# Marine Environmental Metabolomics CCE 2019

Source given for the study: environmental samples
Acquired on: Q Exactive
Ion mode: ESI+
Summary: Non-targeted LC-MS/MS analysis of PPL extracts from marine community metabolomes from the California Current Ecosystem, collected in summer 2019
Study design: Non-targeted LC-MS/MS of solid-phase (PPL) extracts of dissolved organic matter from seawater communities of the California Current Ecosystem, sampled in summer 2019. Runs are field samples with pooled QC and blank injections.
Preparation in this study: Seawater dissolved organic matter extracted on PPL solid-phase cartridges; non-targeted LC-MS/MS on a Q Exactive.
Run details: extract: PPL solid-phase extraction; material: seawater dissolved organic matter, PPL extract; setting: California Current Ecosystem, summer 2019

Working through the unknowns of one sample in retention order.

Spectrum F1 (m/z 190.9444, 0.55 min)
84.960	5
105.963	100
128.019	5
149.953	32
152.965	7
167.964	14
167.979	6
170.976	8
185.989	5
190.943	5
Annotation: Likely inorganic or metal-containing ion.

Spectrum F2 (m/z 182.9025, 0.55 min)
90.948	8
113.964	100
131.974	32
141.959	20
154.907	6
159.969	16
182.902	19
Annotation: Likely inorganic or metal-containing ion.

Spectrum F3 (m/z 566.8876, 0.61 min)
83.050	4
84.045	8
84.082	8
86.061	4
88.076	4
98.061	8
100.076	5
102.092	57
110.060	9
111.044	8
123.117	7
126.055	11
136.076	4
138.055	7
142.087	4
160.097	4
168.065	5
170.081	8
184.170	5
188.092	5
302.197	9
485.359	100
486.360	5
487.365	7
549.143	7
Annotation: Likely inorganic or metal-containing ion. A better scan would help confirm this.

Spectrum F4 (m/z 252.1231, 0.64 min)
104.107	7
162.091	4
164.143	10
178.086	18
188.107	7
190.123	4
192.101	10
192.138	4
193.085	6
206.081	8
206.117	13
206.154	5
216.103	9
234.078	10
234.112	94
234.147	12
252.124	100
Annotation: Ion C13H18NO4+, likely [M+H]+ of C13H17NO4; structure open.

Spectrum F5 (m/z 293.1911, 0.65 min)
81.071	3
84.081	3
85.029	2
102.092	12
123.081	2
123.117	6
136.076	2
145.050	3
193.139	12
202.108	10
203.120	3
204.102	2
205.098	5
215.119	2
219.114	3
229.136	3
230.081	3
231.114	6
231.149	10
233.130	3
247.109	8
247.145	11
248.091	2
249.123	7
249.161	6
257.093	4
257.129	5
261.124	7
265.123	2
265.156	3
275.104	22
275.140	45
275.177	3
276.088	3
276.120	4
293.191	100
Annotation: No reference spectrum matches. No formula scored well. Small ions: 123.117 C9H15+, 123.081 C8H11O+, 102.092 C5H12NO+, 84.081 C5H10N+, 81.071 C6H9+.

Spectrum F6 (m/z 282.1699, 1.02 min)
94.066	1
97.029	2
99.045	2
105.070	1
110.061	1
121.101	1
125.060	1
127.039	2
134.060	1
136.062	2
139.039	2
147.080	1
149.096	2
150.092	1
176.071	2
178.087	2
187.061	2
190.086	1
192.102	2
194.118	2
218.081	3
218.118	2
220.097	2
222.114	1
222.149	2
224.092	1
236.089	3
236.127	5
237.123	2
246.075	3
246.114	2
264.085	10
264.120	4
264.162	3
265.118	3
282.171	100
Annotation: Ion C15H24NO4+, likely [M+H]+ of C15H23NO4; structure open.

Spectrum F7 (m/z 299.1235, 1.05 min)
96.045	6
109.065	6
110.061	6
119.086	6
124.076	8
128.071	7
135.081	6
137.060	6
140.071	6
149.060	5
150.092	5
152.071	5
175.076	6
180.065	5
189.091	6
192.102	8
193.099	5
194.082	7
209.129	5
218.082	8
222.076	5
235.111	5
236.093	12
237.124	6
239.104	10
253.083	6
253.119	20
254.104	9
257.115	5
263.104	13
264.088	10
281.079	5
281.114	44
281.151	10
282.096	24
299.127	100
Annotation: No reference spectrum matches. No formula scored well. Mass differences fit H2O to 281.114, 2 H2O to 263.104, CH2O2 to 253.119, C2H4O2 to 239.104. Small ions: 140.071 C7H10NO2+, 135.081 C9H11O+, 128.071 C6H10NO2+, 124.076 C7H10NO+, 119.086 C9H11+, 110.061 C6H8NO+, 109.065 C7H9O+, 96.045 C5H6NO+.

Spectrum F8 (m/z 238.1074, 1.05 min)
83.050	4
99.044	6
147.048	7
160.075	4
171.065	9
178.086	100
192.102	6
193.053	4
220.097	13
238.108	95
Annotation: Ion C12H16NO4+, likely [M+H]+ of C12H15NO4; structure open.

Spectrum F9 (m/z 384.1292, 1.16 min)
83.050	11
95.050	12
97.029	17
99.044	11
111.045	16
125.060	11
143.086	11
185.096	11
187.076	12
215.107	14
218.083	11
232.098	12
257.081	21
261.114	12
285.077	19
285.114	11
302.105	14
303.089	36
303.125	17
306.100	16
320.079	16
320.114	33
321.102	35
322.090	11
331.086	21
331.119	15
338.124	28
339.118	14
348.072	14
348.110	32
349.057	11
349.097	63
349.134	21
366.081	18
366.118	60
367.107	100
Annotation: Assigned ions: 348.110 C17H18NO7+, 320.114 C16H18NO6+. Tentative composition C17H22NO9+.

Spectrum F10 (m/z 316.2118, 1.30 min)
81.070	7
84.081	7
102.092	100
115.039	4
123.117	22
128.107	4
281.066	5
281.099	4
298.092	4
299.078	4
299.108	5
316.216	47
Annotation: Ion C16H30NO5+, likely [M+H]+ of C16H29NO5; structure open.

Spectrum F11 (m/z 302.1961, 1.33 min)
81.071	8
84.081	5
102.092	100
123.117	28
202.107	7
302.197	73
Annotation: Assigned ions: 202.107 C9H16NO4+, 123.117 C9H15+, 102.092 C5H12NO+, 81.071 C6H9+. [M+H]+ of C15H27NO5; a weak lead is CC1(C)CC(OC(=O)CCC(=O)O)CC(C)(C)N1CCO or something close to it.
Chance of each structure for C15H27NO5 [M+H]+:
CC1(C)CC(OC(=O)CCC(=O)O)CC(C)(C)N1CCO, p=33%
CC1(C)CC(O)CC(C)(C)N1CCOC(=O)CCC(=O)O, p=7%
CCON1C(C)(C)CC(OC(=O)CCC(=O)O)CC1(C)C, p=3%
none of these, p=57%

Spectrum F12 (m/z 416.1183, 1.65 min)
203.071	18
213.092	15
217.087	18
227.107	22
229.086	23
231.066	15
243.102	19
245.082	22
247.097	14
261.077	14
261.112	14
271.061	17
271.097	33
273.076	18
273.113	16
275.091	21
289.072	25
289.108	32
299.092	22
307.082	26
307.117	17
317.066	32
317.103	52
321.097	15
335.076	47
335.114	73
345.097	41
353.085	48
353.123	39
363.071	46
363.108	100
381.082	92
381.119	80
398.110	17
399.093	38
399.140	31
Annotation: Assigned ions: 399.093 C17H19O11+, 381.082 C17H17O10+. Ion C17H22NO11+, likely [M+NH4]+ of C17H18O11; structure open.

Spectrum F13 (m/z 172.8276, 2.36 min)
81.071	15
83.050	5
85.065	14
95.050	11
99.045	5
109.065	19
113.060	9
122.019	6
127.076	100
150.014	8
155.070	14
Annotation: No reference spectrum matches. No formula scored well.

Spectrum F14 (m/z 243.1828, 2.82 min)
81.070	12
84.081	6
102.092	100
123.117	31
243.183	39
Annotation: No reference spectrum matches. No formula scored well. Small ions: 123.117 C9H15+, 102.092 C5H12NO+, 84.081 C5H10N+, 81.070 C6H9+.

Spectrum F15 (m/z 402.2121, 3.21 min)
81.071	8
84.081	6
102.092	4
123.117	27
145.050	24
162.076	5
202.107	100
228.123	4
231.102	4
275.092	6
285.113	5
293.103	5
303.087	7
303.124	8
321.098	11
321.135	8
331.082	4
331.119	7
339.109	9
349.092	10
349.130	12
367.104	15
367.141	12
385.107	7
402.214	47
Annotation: Tentative composition C19H32NO8+. A better scan would help confirm this.

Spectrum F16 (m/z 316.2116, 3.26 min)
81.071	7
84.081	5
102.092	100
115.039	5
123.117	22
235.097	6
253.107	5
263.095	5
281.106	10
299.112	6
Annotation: Fragment formulas: 123.117 C9H15+, 102.092 C5H12NO+, 84.081 C5H10N+, 81.071 C6H9+. Ion C16H30NO5+, likely [M+H]+ of C16H29NO5; structure open.
